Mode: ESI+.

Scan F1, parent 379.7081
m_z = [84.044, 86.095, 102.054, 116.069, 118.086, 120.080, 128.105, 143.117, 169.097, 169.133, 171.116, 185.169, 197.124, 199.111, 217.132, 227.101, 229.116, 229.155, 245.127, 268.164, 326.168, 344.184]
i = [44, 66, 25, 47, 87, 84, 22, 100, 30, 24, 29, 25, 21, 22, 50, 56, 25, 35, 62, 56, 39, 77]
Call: By mass alone: 171.116 C13H15+, 120.080 C8H10N+, 118.086 C5H12NO2+, 116.069 C5H10NO2+, 102.054 C4H8NO2+, 86.095 C5H12N+, 84.044 C4H6NO+. Often a marker: 120.080 (phenylalanine immonium), 86.095 (leucine or isoleucine immonium), 84.044 (glutamate or glutamine fragment); isomers are possible. Eluted at 2.7 min.

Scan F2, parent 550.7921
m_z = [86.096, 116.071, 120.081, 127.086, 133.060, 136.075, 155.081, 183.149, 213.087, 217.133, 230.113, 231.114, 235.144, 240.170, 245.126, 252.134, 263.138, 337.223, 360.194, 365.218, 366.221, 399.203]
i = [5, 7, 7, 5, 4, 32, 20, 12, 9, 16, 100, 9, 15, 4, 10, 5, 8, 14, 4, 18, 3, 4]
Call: By mass alone: 120.081 C8H10N+, 116.071 C5H10NO2+. Eluted at 2.7 min.

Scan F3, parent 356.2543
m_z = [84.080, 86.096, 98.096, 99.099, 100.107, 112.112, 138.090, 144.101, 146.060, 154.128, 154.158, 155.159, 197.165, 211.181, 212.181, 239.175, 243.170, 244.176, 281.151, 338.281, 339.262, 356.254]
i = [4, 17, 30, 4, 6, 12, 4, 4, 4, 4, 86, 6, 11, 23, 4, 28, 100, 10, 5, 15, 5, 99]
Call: C18H34N3O4+; most likely C18H33N3O4 as [M+H]+. No structure assigned. Likely class: Carboxylic acids and derivatives. Eluted at 2.8 min.
Assigned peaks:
m/z 86.096 C5H12N+
m/z 98.096 C6H12N+
m/z 112.112 C7H14N+
m/z 138.090 C8H12NO+
m/z 144.101 C7H14NO2+
m/z 154.158 C10H20N+
m/z 197.165 C11H21N2O+ (C7H13NO3 lost)
m/z 211.181 C12H23N2O+ (C6H11NO3 lost)
m/z 239.175 C13H23N2O2+ (C5H11NO2 lost)
m/z 243.170 C12H23N2O3+ (C6H11NO lost)
m/z 356.254 precursor

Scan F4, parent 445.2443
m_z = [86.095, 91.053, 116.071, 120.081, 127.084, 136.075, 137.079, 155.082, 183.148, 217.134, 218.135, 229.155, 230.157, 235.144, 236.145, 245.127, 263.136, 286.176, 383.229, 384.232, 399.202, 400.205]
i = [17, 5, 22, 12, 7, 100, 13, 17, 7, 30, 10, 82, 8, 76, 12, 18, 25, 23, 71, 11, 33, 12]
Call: Losses from the precursor: C2H6O to 399.202. By mass alone: 120.081 C8H10N+, 116.071 C5H10NO2+, 86.095 C5H12N+. Often a marker: 86.095 (leucine or isoleucine immonium); isomers are possible. Eluted at 2.8 min.

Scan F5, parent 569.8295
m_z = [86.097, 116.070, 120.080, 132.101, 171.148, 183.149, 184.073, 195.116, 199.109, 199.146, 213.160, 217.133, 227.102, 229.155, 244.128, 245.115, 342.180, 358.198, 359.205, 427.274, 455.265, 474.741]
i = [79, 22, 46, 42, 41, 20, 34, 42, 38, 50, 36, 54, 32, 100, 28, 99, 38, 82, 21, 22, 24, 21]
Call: By mass alone: 116.070 C5H10NO2+, 86.097 C5H12N+. Eluted at 2.8 min.

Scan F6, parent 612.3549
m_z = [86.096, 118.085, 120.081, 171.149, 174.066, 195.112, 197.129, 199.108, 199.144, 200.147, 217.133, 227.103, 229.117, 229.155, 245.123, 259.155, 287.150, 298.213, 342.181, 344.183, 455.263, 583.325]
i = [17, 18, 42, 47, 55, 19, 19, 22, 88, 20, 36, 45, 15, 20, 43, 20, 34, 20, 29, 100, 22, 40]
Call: By mass alone: 120.081 C8H10N+, 118.085 C5H12NO2+, 86.096 C5H12N+. Often a marker: 120.081 (phenylalanine immonium), 86.096 (leucine or isoleucine immonium); isomers are possible. Eluted at 2.9 min.

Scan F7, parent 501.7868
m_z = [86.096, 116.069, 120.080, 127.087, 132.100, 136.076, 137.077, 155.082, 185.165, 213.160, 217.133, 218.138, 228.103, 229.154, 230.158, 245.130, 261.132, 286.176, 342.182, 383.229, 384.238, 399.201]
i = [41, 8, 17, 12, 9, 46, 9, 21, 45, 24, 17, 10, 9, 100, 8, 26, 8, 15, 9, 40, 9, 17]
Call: By mass alone: 127.087 C6H11N2O+, 120.080 C8H10N+, 116.069 C5H10NO2+, 86.096 C5H12N+. Often a marker: 120.080 (phenylalanine immonium), 86.096 (leucine or isoleucine immonium); isomers are possible. Eluted at 2.9 min.

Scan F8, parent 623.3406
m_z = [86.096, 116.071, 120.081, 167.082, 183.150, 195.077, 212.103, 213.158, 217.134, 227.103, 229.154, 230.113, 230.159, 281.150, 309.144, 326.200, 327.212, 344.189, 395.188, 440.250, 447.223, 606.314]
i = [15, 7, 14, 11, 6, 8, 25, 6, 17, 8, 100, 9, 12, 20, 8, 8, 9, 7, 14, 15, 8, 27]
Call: Ion formula probably C29H47N6O9+. Eluted at 2.9 min.
Assigned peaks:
m/z 86.096 C5H12N+
m/z 116.071 C5H10NO2+
m/z 120.081 C8H10N+
m/z 167.082 C8H11N2O2+
m/z 183.150 C10H19N2O+
m/z 195.077 C9H11N2O3+
m/z 212.103 C9H14N3O3+
m/z 213.158 C11H21N2O2+
m/z 217.134 C13H17N2O+
m/z 229.154 C11H21N2O3+
m/z 230.113 C9H16N3O4+
m/z 326.200 C11H28N5O6+
m/z 395.188 C13H27N6O8+
m/z 606.314 C29H44N5O9+ (NH3 lost)

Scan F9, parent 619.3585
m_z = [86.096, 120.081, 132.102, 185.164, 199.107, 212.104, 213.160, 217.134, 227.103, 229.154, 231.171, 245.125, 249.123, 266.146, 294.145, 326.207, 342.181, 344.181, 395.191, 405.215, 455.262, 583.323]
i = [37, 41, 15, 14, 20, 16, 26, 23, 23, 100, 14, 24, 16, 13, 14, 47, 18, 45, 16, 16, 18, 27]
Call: By mass alone: 120.081 C8H10N+, 86.096 C5H12N+. Often a marker: 120.081 (phenylalanine immonium), 86.096 (leucine or isoleucine immonium); isomers are possible. Eluted at 2.9 min.

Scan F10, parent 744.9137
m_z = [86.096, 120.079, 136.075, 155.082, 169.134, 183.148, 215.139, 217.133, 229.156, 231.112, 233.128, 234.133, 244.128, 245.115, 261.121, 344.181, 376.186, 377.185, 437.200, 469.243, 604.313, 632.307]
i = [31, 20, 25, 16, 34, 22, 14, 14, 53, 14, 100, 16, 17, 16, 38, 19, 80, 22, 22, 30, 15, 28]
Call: By mass alone: 169.134 C9H17N2O+, 86.096 C5H12N+. Often a marker: 86.096 (leucine or isoleucine immonium); isomers are possible. Eluted at 2.9 min.

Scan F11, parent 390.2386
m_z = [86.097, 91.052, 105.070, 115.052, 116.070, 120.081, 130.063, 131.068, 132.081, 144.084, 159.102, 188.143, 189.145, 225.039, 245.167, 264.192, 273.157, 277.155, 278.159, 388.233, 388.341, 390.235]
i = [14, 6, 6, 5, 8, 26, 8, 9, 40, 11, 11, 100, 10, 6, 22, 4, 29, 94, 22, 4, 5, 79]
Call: Ion formula probably C21H32N3O4+. Eluted at 3.0 min.
Assigned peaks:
m/z 86.097 C5H12N+
m/z 105.070 C8H9+
m/z 116.070 C5H10NO2+
m/z 120.081 C8H10N+
m/z 132.081 C9H10N+
m/z 159.102 C8H15O3+
m/z 188.143 C13H18N+
m/z 264.192 C11H26N3O4+ (C10H6 lost)
m/z 273.157 C16H21N2O2+ (C5H11NO2 lost)
m/z 277.155 C15H21N2O3+ (C6H11NO lost)

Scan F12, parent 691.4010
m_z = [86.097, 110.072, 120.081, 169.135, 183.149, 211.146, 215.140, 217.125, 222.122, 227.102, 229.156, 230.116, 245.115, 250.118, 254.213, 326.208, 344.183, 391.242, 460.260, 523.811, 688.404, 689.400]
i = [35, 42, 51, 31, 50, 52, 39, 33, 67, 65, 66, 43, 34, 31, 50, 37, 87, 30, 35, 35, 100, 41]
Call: By mass alone: 120.081 C8H10N+, 86.097 C5H12N+. Often a marker: 120.081 (phenylalanine immonium), 86.097 (leucine or isoleucine immonium); isomers are possible. Eluted at 3.0 min.

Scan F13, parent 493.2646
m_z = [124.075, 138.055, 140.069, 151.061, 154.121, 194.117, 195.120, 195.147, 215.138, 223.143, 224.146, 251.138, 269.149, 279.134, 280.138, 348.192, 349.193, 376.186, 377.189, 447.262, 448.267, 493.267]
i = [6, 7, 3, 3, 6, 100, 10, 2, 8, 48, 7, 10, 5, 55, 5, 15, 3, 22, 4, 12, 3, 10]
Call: C24H37N4O7+; most likely C24H36N4O7 as [M+H]+. No structure assigned. Eluted at 3.0 min.
Assigned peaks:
m/z 124.075 C7H10NO+
m/z 138.055 C7H8NO2+
m/z 194.117 C11H16NO2+
m/z 215.138 C10H19N2O3+
m/z 223.143 C12H19N2O2+
m/z 251.138 C13H19N2O3+
m/z 269.149 C13H21N2O4+
m/z 279.134 C14H19N2O4+
m/z 376.186 C19H26N3O5+ (C5H11NO2 lost)
m/z 447.262 C23H35N4O5+ (CH2O2 lost)
m/z 493.267 precursor

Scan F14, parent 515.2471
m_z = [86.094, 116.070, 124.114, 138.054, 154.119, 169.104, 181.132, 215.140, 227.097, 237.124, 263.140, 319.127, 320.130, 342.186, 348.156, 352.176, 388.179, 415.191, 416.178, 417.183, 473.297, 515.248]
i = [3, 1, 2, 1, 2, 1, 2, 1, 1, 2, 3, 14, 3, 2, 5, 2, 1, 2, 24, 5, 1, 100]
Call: C24H36N4NaO7+; most likely C24H36N4O7 as [M+Na]+. No structure assigned. This ion alone may not settle the call. Eluted at 3.0 min.
Assigned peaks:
m/z 116.070 C5H10NO2+
m/z 138.054 C7H8NO2+
m/z 169.104 C5H14N4NaO+
m/z 227.097 C5H15N4O6+
m/z 342.186 C15H29NNaO6+ (C9H7N3O lost)
m/z 415.191 C19H28N4NaO5+ (C5H8O2 lost)
m/z 515.248 precursor

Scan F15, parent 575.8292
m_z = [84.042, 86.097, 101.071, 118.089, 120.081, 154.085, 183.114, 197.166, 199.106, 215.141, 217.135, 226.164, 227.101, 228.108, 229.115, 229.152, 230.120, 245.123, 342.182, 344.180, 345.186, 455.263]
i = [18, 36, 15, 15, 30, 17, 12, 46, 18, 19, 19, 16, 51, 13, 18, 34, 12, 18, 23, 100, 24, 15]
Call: By mass alone: 120.081 C8H10N+, 101.071 C4H9N2O+, 86.097 C5H12N+. Often a marker: 120.081 (phenylalanine immonium), 86.097 (leucine or isoleucine immonium); isomers are possible. Eluted at 3.0 min.

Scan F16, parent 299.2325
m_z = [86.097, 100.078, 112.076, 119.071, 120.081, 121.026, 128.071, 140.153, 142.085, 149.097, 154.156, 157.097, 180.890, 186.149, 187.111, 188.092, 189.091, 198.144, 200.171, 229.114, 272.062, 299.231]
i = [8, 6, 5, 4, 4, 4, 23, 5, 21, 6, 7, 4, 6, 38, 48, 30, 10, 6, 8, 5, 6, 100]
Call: By mass alone: 128.071 C6H10NO2+, 86.097 C5H12N+. Often a marker: 86.097 (leucine or isoleucine immonium); isomers are possible. Eluted at 3.1 min.

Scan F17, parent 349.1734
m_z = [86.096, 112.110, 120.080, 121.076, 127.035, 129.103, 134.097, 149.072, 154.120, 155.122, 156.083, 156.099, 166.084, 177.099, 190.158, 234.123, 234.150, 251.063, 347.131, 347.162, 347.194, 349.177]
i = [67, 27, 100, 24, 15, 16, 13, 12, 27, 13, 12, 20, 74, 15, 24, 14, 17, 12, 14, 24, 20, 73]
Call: C18H25N2O5+; most likely C18H24N2O5 as [M+H]+. No structure assigned. Likely class: Carboxylic acids and derivatives. A better scan would help confirm this. Eluted at 3.1 min.
Assigned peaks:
m/z 86.096 C5H12N+
m/z 120.080 C8H10N+
m/z 121.076 C7H9N2+
m/z 129.103 C6H13N2O+
m/z 134.097 C9H12N+
m/z 149.072 C8H9N2O+
m/z 190.158 C13H20N+ (C5H5NO5 lost)
m/z 234.123 C14H18O3+•
m/z 234.150 C14H20NO2+ (C4H5NO3 lost)
m/z 349.177 precursor

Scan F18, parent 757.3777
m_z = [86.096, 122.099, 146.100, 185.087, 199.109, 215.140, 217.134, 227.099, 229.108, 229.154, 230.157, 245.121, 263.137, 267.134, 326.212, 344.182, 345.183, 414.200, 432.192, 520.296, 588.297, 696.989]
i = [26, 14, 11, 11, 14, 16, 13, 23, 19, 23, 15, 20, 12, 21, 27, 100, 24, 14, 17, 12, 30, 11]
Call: Ion formula probably C37H53N6O11+. A better scan would help confirm this. Eluted at 3.1 min.
Assigned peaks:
m/z 86.096 C5H12N+
m/z 199.109 C12H13N3+•
m/z 215.140 C13H17N3+•
m/z 217.134 C13H17N2O+
m/z 229.154 C11H21N2O3+
m/z 326.212 C21H28NO2+

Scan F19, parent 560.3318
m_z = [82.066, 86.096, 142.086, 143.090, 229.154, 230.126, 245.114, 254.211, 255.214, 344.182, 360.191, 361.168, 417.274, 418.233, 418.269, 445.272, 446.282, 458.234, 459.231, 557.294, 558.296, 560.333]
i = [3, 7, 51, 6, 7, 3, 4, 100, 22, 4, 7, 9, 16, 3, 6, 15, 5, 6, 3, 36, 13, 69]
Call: Ion formula probably C30H46N3O7+. A better scan would help confirm this. Eluted at 3.1 min.
Assigned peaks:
m/z 86.096 C5H12N+
m/z 142.086 C7H12NO2+
m/z 229.154 C11H21N2O3+
m/z 245.114 C10H17N2O5+
m/z 254.211 C15H28NO2+
m/z 360.191 C19H26N3O4+
m/z 417.274 C24H37N2O4+ (C6H9NO3 lost)
m/z 418.269 C23H36N3O4+ (C7H10O3 lost)
m/z 560.333 precursor

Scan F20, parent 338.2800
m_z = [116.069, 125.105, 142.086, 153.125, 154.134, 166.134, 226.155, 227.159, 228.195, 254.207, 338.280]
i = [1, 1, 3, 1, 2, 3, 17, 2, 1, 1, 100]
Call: Ion formula probably C19H36N3O2+. Eluted at 3.2 min.
Assigned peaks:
m/z 116.069 C5H10NO2+
m/z 142.086 C7H12NO2+ (C12H24N2 lost)
m/z 154.134 C8H16N3+ (C11H20O2 lost)
m/z 166.134 C9H16N3+ (C10H20O2 lost)
m/z 226.155 C11H20N3O2+ (C8H16 lost)
m/z 338.280 precursor

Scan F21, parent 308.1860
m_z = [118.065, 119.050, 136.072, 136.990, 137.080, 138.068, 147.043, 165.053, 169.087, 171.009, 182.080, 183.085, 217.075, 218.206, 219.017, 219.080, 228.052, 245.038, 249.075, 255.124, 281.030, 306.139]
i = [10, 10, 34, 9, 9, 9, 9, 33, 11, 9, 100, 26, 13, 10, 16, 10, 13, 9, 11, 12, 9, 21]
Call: Likely Tyr-C8:0, CCCCCCCC(=O)NC(Cc1ccc(O)cc1)C(=O)O or a close isomer (C17H25NO4, [M+H]+). Eluted at 3.2 min.
Ranked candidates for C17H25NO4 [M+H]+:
Tyr-C8:0, CCCCCCCC(=O)NC(Cc1ccc(O)cc1)C(=O)O, p=20%
something else, p=80%
Assigned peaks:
m/z 118.065 C8H8N+ (C9H18O4 lost)
m/z 119.050 C8H7O+ (C9H19NO3 lost)
m/z 137.080 C5H13O4+ (C12H13N lost)
m/z 147.043 C9H7O2+ (C8H19NO2 lost)
m/z 165.053 C9H9O3+ (C8H17NO lost)
m/z 169.087 C12H11N+•
m/z 182.080 C9H12NO3+ (C8H14O lost)

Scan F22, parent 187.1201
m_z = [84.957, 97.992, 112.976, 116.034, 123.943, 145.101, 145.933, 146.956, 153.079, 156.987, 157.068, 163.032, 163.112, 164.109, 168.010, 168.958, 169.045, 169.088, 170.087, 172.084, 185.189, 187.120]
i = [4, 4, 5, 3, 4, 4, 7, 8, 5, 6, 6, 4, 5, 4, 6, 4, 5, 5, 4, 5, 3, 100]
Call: Ion formula probably C10H16N2Na+. This ion alone may not settle the call. Eluted at 3.3 min.

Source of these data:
Species named by the depositors: Homo sapiens
Mass spectrometer: maXis
Preparation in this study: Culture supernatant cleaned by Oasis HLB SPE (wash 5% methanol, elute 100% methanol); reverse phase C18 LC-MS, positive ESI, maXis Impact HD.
Setting: anaerobic
Material: culture supernatant
Method: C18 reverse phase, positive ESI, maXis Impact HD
Strain: Peptoniphilus lacrimalis DNF00528
Medium: tryptic soy broth
Extract: SPE, 100% methanol elution
Project: HMP cultures full set
Tags: bacteria, cultures, gut
Repository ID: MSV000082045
